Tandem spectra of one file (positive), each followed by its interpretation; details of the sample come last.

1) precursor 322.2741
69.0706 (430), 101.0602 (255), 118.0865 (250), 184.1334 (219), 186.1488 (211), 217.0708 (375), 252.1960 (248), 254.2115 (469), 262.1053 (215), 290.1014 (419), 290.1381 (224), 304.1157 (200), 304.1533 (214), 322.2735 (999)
Ion formula probably C20H36NO2+. RT 5.9 min.

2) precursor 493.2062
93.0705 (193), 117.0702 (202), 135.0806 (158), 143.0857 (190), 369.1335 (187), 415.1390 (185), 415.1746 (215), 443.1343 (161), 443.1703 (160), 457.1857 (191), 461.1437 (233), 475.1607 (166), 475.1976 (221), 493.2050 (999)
C25H33O10+; most likely C25H32O10 as [M+H]+. No structure assigned. Estimated probability 0.83. RT 6.7 min.
Peak formulas, by exact mass: 93.0705 C7H9+ | 117.0702 C9H9+ | 135.0806 C9H11O+ | 143.0857 C11H11+ | 415.1390 C22H23O8+ (loss of C3H10O2) | 443.1703 C24H27O8+ (loss of CH6O2) | 457.1857 C25H29O8+ (loss of 2 H2O) | 475.1976 C25H31O9+ (loss of H2O) | 493.2050 C25H33O10+ precursor

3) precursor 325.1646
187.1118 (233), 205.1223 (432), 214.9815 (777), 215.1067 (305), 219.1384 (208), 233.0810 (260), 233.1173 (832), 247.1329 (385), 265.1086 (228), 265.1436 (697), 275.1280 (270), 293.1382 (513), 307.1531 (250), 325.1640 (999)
C17H25O6+; most likely C17H24O6 as [M+H]+. No structure assigned. Estimated probability 0.83. RT 7.5 min.
Peak formulas, by exact mass: 187.1118 C13H15O+ | 205.1223 C13H17O2+ | 215.1067 C14H15O2+ | 219.1384 C14H19O2+ | 233.1173 C14H17O3+ (loss of C3H8O3) | 247.1329 C15H19O3+ (loss of C2H6O3) | 265.1086 C14H17O5+ (loss of C3H8O) | 265.1436 C15H21O4+ (loss of C2H4O2) | 275.1280 C16H19O4+ (loss of CH6O2) | 293.1382 C16H21O5+ (loss of CH4O) | 325.1640 C17H25O6+ precursor

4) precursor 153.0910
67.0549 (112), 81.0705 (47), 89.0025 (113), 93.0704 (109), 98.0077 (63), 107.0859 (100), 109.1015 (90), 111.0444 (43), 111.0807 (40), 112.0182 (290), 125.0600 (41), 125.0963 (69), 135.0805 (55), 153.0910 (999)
The ion is C9H13O2+. Estimated probability 1.00. RT 6.5 min.
Peak formulas, by exact mass: 67.0549 C5H7+ (loss of C4H6O2) | 81.0705 C6H9+ (loss of C3H4O2) | 93.0704 C7H9+ (loss of C2H4O2) | 107.0859 C8H11+ (loss of CH2O2) | 109.1015 C8H13+ (loss of CO2) | 111.0444 C6H7O2+ (loss of C3H6) | 111.0807 C7H11O+ (loss of C2H2O) | 125.0600 C7H9O2+ (loss of C2H4) | 125.0963 C8H13O+ (loss of CO) | 135.0805 C9H11O+ (loss of H2O) | 153.0910 C9H13O2+ precursor

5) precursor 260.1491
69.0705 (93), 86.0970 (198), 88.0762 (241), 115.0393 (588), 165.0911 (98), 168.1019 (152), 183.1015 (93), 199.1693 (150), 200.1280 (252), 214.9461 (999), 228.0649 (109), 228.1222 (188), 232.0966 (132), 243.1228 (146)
Ion formula probably C12H22NO5+. RT 6.0 min.

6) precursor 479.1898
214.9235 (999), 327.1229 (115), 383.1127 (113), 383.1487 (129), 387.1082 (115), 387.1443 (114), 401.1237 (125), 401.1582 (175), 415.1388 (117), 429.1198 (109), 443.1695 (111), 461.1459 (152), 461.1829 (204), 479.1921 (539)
Neutral losses: 2 H2O to 443.1695. No confident formula. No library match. RT 5.5 min.

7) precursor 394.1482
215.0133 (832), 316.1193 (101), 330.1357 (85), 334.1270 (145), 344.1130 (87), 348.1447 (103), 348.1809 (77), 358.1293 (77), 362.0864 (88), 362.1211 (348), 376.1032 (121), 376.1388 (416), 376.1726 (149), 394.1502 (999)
Reads as metal adduct ion. Estimated probability 0.59. RT 4.4 min.

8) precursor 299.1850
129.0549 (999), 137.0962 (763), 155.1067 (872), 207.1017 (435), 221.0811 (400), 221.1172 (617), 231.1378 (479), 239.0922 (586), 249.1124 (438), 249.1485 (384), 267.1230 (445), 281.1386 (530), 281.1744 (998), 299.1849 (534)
Ion formula probably C16H27O5+. Estimated probability 0.89. RT 6.2 min.
Peak formulas, by exact mass: 129.0549 C6H9O3+ | 137.0962 C9H13O+ | 155.1067 C9H15O2+ | 221.1172 C13H17O3+ (loss of C3H10O2) | 231.1378 C15H19O2+ (loss of CH8O3) | 249.1485 C15H21O3+ (loss of CH6O2) | 281.1744 C16H25O4+ (loss of H2O) | 299.1849 C16H27O5+ precursor

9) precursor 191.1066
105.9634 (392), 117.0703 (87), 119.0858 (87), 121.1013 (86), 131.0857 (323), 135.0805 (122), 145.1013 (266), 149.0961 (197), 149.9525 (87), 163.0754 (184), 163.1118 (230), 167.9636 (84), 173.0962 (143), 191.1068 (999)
The ion is C12H15O2+. Estimated probability 1.00. RT 6.4 min.
Peak formulas, by exact mass: 117.0703 C9H9+ (loss of C3H6O2) | 119.0858 C9H11+ (loss of C3H4O2) | 121.1013 C9H13+ (loss of C3H2O2) | 131.0857 C10H11+ (loss of C2H4O2) | 135.0805 C9H11O+ (loss of C3H4O) | 145.1013 C11H13+ (loss of CH2O2) | 149.0961 C10H13O+ (loss of C2H2O) | 163.0754 C10H11O2+ (loss of C2H4) | 163.1118 C11H15O+ (loss of CO) | 173.0962 C12H13O+ (loss of H2O) | 191.1068 C12H15O2+ precursor

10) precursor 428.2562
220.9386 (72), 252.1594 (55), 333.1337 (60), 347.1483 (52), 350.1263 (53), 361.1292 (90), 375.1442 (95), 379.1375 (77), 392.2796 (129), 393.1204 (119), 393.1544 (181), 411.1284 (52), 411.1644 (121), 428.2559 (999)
Neutral losses: HCl to 392.2796. No confident formula. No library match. RT 5.1 min.

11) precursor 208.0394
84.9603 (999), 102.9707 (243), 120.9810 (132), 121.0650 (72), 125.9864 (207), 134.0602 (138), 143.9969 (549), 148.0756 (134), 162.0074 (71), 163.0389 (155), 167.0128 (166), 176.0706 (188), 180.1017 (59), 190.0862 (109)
Reads as inorganic or metal-containing ion. Estimated probability 0.80. RT 4.6 min.

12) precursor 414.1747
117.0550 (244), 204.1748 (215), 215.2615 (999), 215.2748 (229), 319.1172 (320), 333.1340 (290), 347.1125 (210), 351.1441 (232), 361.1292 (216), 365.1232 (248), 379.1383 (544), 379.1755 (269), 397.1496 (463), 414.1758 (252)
The ion is C19H28NO9+. A better scan would help confirm this. RT 5.2 min.

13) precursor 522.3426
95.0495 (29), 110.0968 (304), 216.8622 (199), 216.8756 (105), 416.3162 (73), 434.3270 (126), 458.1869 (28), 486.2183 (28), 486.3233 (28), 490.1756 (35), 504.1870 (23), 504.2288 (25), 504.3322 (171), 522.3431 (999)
Ion formula probably C29H48NO7+. Estimated probability 0.53. RT 5.3 min.
Peak formulas, by exact mass: 95.0495 C6H7O+ | 110.0968 C7H12N+ | 416.3162 C26H42NO3+ | 434.3270 C26H44NO4+ (loss of C3H4O3) | 486.3233 C29H44NO5+ (loss of 2 H2O) | 504.3322 C29H46NO6+ (loss of H2O) | 522.3431 C29H48NO7+ precursor

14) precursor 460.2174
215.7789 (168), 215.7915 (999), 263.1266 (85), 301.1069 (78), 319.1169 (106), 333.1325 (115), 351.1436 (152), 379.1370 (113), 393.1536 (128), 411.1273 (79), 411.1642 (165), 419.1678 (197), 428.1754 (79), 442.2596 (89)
No confident formula. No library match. RT 7.5 min.

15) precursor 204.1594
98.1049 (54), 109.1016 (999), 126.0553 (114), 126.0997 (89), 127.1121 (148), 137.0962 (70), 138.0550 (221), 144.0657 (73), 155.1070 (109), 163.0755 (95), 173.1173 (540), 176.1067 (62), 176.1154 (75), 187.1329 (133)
C10H22NO3+; most likely C10H18O3 as [M+NH4]+. No structure assigned. Estimated probability 0.89. RT 7.0 min.
Peak formulas, by exact mass: 109.1016 C8H13+ (loss of C2H9NO3) | 127.1121 C8H15O+ (loss of C2H7NO2) | 137.0962 C9H13O+ (loss of CH9NO2) | 155.1070 C9H15O2+ (loss of CH7NO) | 173.1173 C9H17O3+ (loss of CH5N) | 187.1329 C10H19O3+ (loss of NH3)

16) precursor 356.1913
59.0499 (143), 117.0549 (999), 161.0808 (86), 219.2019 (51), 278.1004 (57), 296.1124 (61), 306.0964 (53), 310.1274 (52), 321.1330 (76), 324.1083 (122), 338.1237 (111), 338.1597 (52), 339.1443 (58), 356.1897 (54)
[M+NH4]+ of C14H26O9; a weak lead is COC(=O)COCCOCCOCCOCCOCC(=O)OC or something close to it. Estimated probability 0.50. RT 4.4 min.
Peak formulas, by exact mass: 59.0499 C3H7O+ | 117.0549 C5H9O3+ | 161.0808 C7H13O4+ | 356.1897 C14H30NO9+ precursor
Chance of each structure for C14H26O9 [M+NH4]+: 0.22 COC(=O)COCCOCCOCCOCCOCC(=O)OC | 0.09 O=C(O)CCOCCOCCOCCOCCOCCC(=O)O | 0.69 other

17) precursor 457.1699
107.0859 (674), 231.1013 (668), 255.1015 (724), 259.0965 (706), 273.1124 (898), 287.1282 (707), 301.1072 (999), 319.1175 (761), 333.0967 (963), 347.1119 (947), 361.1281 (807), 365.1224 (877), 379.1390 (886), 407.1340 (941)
Ion formula probably C21H29O11+. Estimated probability 0.56. RT 6.3 min.
Peak formulas, by exact mass: 107.0859 C8H11+ | 231.1013 C14H15O3+ | 259.0965 C15H15O4+ | 273.1124 C16H17O4+ | 287.1282 C17H19O4+ | 319.1175 C17H19O6+ | 361.1281 C19H21O7+ (loss of C2H8O4) | 379.1390 C19H23O8+ (loss of C2H6O3) | 407.1340 C20H23O9+ (loss of CH6O2)

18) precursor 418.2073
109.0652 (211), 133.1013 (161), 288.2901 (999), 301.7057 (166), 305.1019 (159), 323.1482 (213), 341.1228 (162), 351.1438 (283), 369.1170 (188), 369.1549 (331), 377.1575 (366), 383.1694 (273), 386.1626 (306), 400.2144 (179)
Ion formula probably C19H32NO9+. Another ion of the same compound would help confirm this. RT 7.2 min.

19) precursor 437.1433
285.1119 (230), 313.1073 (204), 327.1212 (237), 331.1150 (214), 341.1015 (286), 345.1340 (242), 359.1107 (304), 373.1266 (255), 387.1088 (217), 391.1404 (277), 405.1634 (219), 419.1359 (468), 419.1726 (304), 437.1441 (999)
Ion formula probably C21H25O10+. Estimated probability 0.53. RT 4.8 min.
Peak formulas, by exact mass: 285.1119 C17H17O4+ | 313.1073 C18H17O5+ | 345.1340 C19H21O6+ (loss of C2H4O4) | 387.1088 C20H19O8+ (loss of CH6O2) | 391.1404 C20H23O8+ (loss of CH2O2) | 419.1359 C21H23O9+ (loss of H2O) | 437.1441 C21H25O10+ precursor

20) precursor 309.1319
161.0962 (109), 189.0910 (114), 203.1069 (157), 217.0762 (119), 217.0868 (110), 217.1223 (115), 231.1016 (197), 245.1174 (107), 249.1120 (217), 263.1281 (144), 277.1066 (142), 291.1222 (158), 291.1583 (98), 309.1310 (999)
Neutral losses: H2O to 291.1222, CH4O to 277.1066, CH2O2 to 263.1281, C2H4O2 to 249.1120. Candidate ion formulas, none certain: C11H22ClN4O4+ (score 0.10, explains 86%). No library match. RT 6.2 min.

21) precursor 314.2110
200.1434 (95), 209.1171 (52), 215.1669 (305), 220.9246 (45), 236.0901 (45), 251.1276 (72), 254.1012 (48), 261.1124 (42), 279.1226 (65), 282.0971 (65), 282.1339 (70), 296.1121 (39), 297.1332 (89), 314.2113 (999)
Ion formula probably C20H28NO2+. RT 4.6 min.

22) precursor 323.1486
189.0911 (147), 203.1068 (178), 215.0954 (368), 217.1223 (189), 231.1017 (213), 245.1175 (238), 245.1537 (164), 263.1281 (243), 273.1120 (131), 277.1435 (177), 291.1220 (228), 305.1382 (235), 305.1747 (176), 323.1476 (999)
Neutral losses: H2O to 305.1382, CH4O to 291.1220, CH2O2 to 277.1435, C2H4O2 to 263.1281. No confident formula. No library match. RT 7.3 min.

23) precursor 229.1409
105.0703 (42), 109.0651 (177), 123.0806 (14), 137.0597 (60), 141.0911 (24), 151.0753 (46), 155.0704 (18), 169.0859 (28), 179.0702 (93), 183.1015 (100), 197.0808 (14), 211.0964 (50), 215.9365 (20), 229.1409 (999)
The ion is C10H22NaO4+. Another ion of the same compound would help confirm this. RT 4.4 min.

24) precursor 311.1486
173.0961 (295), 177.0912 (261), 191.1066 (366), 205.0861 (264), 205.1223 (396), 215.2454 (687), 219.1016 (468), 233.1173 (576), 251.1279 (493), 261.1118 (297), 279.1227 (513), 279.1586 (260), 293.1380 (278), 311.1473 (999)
Neutral losses: H2O to 293.1380, CH4O to 279.1227, C2H4O2 to 251.1279. Low-mass fragments fit 173.0961 C12H13O+. No confident formula. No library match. RT 7.6 min.

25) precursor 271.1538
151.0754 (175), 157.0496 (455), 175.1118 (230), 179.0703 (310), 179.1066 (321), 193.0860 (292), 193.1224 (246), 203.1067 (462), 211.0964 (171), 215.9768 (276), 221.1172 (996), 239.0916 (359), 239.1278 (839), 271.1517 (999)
Neutral losses: CH4O to 239.1278. Candidate ion formulas, none certain: C14H23O5+ (score 0.69, explains 74%). Top candidate: [M+H]+ of C14H22O5. Under C14H23O5+: assigned ions: 239.1278 C13H19O4+, 221.1172 C13H17O3+, 211.0964 C11H15O4+, 203.1067 C13H15O2+, 193.1224 C12H17O2+, 193.0860 C11H13O3+, 179.1066 C11H15O2+, 175.1118 C12H15O+, 157.0496 C7H9O4+, 151.0754 C9H11O2+. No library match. RT 6.3 min.

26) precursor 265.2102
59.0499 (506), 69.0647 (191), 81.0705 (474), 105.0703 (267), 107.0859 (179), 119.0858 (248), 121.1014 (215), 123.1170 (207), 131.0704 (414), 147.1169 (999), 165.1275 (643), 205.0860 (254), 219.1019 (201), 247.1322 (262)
No confident formula. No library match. RT 4.5 min.

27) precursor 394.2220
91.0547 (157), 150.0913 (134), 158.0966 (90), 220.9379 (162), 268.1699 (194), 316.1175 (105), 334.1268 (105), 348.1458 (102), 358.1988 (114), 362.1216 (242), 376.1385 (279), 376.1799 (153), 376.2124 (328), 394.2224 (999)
Ion formula probably C21H32NO6+. This spectrum alone may not be enough to confirm it. RT 4.6 min.

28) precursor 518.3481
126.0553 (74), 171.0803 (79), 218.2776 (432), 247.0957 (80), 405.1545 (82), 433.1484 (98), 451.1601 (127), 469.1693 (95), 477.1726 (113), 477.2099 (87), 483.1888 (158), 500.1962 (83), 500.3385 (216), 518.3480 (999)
Neutral losses: H2O to 500.3385. Low-mass fragments fit 126.0553 C6H8NO2+. No confident formula. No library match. RT 6.6 min.

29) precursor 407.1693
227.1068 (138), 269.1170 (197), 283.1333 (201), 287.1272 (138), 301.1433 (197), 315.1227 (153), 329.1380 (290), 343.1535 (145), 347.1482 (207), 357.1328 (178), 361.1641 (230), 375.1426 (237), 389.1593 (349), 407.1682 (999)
Neutral losses: H2O to 389.1593, CH2O2 to 361.1641, C2H4O2 to 347.1482, CH2O2 + H2O to 343.1535. No confident formula. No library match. RT 6.6 min.

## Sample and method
Source given for the study: environmental samples
Method: laboratory 8
Material: algae extract 15% in marine DOM
Extract: PPL solid-phase extraction
Title: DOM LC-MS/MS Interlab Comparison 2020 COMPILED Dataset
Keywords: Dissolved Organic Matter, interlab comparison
